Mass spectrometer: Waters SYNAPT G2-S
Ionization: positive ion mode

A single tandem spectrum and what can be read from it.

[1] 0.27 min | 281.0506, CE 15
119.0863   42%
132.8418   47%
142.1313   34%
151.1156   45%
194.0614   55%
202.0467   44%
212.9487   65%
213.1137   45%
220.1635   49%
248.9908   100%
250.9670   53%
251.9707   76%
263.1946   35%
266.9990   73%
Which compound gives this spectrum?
Fragments with one fitting formula: 119.0863 C9H11+.
